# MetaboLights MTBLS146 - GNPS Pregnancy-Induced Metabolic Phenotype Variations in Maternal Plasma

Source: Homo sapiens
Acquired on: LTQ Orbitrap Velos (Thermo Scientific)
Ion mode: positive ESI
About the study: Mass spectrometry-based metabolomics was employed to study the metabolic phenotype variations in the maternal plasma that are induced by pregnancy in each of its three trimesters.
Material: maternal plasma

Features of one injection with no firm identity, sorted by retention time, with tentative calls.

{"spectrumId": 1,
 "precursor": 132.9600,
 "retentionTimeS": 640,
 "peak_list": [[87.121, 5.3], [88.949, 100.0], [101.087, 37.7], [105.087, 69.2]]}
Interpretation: Likely inorganic or metal-containing ion. A better scan would help confirm this. Estimated probability 0.78.

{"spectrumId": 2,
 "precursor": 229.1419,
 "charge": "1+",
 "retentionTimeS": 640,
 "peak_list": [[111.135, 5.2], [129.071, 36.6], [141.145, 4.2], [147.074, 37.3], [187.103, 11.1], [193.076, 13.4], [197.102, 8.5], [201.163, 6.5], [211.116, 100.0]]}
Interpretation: Ion formula probably C12H21O4+. A better scan would help confirm this. Some main peaks are unassigned, so the spectrum may be mixed.

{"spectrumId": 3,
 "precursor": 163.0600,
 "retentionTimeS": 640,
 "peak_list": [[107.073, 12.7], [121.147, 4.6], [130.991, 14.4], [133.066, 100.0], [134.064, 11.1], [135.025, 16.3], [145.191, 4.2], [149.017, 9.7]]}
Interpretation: Ion formula probably C6H11O5+. A better scan would help confirm this. Some main peaks are unassigned, so the spectrum may be mixed.

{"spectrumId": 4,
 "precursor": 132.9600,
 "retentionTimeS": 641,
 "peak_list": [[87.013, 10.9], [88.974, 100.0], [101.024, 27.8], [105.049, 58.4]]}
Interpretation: Likely inorganic or metal-containing ion. A better scan would help confirm this. Estimated probability 0.78.

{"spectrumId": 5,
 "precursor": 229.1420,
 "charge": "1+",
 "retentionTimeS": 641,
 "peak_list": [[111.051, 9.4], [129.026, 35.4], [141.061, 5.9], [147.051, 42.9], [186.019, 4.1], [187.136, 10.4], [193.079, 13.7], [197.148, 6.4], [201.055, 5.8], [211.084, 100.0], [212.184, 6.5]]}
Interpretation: Ion formula probably C12H21O4+. A better scan would help confirm this. Some main peaks are unassigned, so the spectrum may be mixed.

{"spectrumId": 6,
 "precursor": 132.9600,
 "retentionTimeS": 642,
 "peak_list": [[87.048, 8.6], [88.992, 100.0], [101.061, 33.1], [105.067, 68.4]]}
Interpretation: Likely inorganic or metal-containing ion. A better scan would help confirm this. Estimated probability 0.78.

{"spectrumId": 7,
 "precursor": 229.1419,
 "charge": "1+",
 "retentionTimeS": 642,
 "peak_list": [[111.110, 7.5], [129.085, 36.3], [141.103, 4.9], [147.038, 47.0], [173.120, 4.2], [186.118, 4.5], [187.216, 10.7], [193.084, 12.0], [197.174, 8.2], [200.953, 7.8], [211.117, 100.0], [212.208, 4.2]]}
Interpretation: Ion formula probably C12H21O4+. A better scan would help confirm this. Some main peaks are unassigned, so the spectrum may be mixed.

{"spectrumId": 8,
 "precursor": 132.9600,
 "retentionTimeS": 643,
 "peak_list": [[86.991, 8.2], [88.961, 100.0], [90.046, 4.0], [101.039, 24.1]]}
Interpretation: Likely inorganic or metal-containing ion. A better scan would help confirm this. Estimated probability 0.78.

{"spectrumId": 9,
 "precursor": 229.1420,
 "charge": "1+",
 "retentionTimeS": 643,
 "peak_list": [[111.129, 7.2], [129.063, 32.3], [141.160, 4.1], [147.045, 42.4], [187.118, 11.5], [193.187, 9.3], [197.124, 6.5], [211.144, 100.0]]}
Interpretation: Ion formula probably C12H21O4+. A better scan would help confirm this. Some main peaks are unassigned, so the spectrum may be mixed.

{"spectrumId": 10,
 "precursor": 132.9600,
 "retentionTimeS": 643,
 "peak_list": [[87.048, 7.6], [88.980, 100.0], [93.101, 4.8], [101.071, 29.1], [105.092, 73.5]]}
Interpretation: Likely inorganic or metal-containing ion. A better scan would help confirm this. Estimated probability 0.78.

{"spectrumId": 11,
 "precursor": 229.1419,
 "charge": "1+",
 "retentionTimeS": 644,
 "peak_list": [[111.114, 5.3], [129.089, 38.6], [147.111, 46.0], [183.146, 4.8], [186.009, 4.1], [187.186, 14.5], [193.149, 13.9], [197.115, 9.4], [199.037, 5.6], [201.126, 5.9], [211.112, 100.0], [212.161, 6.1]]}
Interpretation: Ion formula probably C12H21O4+. A better scan would help confirm this. Some main peaks are unassigned, so the spectrum may be mixed.

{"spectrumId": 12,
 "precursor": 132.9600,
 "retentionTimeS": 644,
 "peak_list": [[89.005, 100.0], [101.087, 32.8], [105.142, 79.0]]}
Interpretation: Likely inorganic or metal-containing ion. A better scan would help confirm this. Estimated probability 0.78.

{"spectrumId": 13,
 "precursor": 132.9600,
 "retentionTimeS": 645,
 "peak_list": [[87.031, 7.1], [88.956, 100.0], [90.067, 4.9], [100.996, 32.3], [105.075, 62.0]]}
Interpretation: Likely inorganic or metal-containing ion. A better scan would help confirm this. Estimated probability 0.78.

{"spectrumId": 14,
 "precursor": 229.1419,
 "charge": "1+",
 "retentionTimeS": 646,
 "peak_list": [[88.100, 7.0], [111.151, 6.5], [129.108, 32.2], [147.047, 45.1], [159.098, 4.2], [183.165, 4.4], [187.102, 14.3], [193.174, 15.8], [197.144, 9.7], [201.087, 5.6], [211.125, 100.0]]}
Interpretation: Ion formula probably C12H21O4+. A better scan would help confirm this. Some main peaks are unassigned, so the spectrum may be mixed.

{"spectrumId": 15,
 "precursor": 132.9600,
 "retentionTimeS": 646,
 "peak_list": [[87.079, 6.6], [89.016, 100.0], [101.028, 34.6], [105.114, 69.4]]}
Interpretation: Likely inorganic or metal-containing ion. A better scan would help confirm this. Estimated probability 0.78.
